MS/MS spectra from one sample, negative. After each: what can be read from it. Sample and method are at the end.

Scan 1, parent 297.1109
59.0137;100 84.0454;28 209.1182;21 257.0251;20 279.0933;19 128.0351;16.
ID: By mass alone: 84.0454 C4H6NO-, 59.0137 C2H3O2-. CE 27.5.

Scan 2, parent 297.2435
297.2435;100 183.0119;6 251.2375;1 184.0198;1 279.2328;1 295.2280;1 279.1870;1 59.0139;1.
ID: Ion formula C18H33O3-; adduct and structure open. CE 27.5.

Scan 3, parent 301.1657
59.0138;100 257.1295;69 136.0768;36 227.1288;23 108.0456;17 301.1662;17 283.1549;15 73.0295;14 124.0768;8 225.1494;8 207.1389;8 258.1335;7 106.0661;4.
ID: Ion formula C15H25O6-; adduct and structure open. CE 27.5.

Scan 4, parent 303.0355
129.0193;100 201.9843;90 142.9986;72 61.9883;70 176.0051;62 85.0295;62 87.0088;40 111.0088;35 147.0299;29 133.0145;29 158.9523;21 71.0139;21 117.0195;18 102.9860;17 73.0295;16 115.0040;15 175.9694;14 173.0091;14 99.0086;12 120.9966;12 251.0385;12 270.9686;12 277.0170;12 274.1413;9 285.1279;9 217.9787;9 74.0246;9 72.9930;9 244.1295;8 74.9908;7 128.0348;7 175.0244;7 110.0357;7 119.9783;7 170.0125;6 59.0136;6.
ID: Ion formula probably C11H11O10-. CE 27.5.
Assigned peaks: 175.0244: C6H7O6-; 173.0091: C6H5O6-; 147.0299: C5H7O5-; 142.9986: C5H3O5-; 133.0145: C4H5O5-; 129.0193: C5H5O4-; 117.0195: C4H5O4-; 115.0040: C4H3O4-; 111.0088: C5H3O3-; 99.0086: C4H3O3-; 87.0088: C3H3O3-; 85.0295: C4H5O2-; 73.0295: C3H5O2-; 72.9930: C2HO3-; 71.0139: C3H3O2-; 59.0136: C2H3O2-

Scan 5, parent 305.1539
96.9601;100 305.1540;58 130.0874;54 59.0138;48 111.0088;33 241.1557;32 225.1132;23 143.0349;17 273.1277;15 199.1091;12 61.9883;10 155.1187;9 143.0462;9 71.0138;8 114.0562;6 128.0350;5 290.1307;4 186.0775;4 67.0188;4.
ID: Ranked ion formulas (unconfirmed): C13H25N2O4S-, score 0.60. The first would be C13H26N2O4S as [M-H]-. Under C13H25N2O4S-: main product ions: 273.1277 C12H21N2O3S-, 241.1557 C12H21N2O3-, 225.1132 C12H17O4-, 199.1091 C9H15N2O3-, 186.0775 C8H12NO4-, 155.1187 C8H15N2O-, 143.0462 C5H7N2O3-, 143.0349 C6H7O4-, 130.0874 C6H12NO2-, 128.0350 C5H6NO3-, 114.0562 C5H8NO2-, 111.0088 C5H3O3-, 96.9601 HO4S-, 71.0138 C3H3O2-, 67.0188 C4H3O-, 59.0138 C2H3O2-. Mass differences fit CH4O to 273.1277. CE 27.5.

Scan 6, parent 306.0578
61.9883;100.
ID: Ranked ion formulas (unconfirmed): C9H12N3O9-, score 0.35. CE 27.5.

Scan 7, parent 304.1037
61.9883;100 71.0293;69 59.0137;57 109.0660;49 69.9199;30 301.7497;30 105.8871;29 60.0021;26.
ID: Ion formula probably C12H18NO8-. CE 27.5.
Assigned peaks: 109.0660: C7H9O-; 59.0137: C2H3O2-

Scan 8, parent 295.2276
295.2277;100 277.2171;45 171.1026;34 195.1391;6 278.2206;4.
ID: Ion formula C18H31O3-; adduct and structure open. CE 27.5.

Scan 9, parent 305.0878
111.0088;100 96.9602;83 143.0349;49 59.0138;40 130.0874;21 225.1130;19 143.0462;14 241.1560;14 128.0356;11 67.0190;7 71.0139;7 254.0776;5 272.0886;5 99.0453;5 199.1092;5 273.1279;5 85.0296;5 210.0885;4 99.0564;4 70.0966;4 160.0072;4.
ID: Likely formula C12H18O9 ([M-H]-, ion C12H17O9-). CE 27.5.
Assigned peaks: 143.0349: C6H7O4-; 111.0088: C5H3O3-; 99.0453: C5H7O2-; 85.0296: C4H5O2-; 71.0139: C3H3O2-; 67.0190: C4H3O-; 59.0138: C2H3O2-

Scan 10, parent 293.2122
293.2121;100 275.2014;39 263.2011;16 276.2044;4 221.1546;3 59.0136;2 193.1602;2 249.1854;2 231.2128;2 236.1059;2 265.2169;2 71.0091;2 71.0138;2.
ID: Ion formula C18H29O3-; adduct and structure open. CE 27.5.

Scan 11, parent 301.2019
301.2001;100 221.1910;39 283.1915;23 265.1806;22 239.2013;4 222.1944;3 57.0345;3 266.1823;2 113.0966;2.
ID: Mass differences fit H2O to 283.1915, 2 H2O to 265.1806. By mass alone: 57.0345 C3H5O-. CE 27.5.

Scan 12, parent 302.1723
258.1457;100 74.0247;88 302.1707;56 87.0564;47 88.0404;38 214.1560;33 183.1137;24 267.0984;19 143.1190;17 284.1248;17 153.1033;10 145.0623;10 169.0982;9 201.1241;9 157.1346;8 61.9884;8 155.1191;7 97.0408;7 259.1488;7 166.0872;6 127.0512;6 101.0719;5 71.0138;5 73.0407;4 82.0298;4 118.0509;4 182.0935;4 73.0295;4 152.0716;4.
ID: By mass alone: 155.1191 C8H15N2O-, 153.1033 C8H13N2O-, 145.0623 C5H9N2O3-, 143.1190 C7H15N2O-, 127.0512 C5H7N2O2-, 101.0719 C4H9N2O-, 97.0408 C4H5N2O-, 88.0404 C3H6NO2-, 87.0564 C3H7N2O-, 74.0247 C2H4NO2-. Commonly read as 74.0247 (glycinate), though other structures fit. CE 27.5.

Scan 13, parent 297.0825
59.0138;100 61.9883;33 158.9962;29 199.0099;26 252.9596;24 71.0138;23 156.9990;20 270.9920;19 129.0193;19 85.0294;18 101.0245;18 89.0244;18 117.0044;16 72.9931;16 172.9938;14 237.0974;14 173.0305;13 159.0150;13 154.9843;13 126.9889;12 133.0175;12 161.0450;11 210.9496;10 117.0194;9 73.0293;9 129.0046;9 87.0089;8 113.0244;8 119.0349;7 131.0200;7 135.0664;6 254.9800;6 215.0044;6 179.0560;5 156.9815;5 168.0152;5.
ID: Ion formula probably C10H17O10-. CE 27.5.
Assigned peaks: 215.0044: C4H7O10- (loss of C6H10); 199.0099: C4H7O9- (loss of C6H10O); 179.0560: C6H11O6-; 173.0305: C3H9O8-; 172.9938: C2H5O9-; 161.0450: C6H9O5-; 159.0150: C2H7O8-; 156.9990: C2H5O8-; 154.9843: C2H3O8-; 135.0664: C5H11O4-; 129.0193: C5H5O4-; 129.0046: CH5O7-; 126.9889: CH3O7-; 119.0349: C4H7O4-; 117.0194: C4H5O4-; 113.0244: C5H5O3-; 101.0245: C4H5O3-; 89.0244: C3H5O3-; 87.0089: C3H3O3-; 85.0294: C4H5O2-; 73.0293: C3H5O2-; 72.9931: C2HO3-; 71.0138: C3H3O2-; 59.0138: C2H3O2-

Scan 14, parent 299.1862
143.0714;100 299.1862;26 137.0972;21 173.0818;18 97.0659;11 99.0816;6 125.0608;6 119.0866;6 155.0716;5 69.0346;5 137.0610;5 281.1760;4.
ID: A weak lead: FA 16:2;O3, C16H28O5, [M-H]-. CE 27.5.
Assigned peaks: 299.1862: C16H27O5- precursor; 281.1760: C16H25O4- (loss of H2O); 173.0818: C8H13O4-; 155.0716: C8H11O3-; 143.0714: C7H11O3-; 137.0972: C9H13O-; 137.0610: C8H9O2-; 125.0608: C7H9O2-; 119.0866: C9H11-; 99.0816: C6H11O-; 97.0659: C6H9O-; 69.0346: C4H5O-

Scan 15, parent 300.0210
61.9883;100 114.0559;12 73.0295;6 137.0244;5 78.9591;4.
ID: Ranked ion formulas (unconfirmed): C8H14NO7S2-, score 0.11. By mass alone: 73.0295 C3H5O2-. CE 27.5.

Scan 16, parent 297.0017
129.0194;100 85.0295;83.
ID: Ranked ion formulas (unconfirmed): C8H10O10P-, score 0.68; C11H9N2O4S2-, score 0.10. The first would be C8H11O10P as [M-H]-. Under C8H10O10P-: fragment formulas: 129.0194 C5H5O4-, 85.0295 C4H5O2-. CE 27.5.

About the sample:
Study organism: Lycium chinense
MS platform: Q Exactive
Study: Reference metabolome of Lycium chinense, several tissues, redundant spectra removed
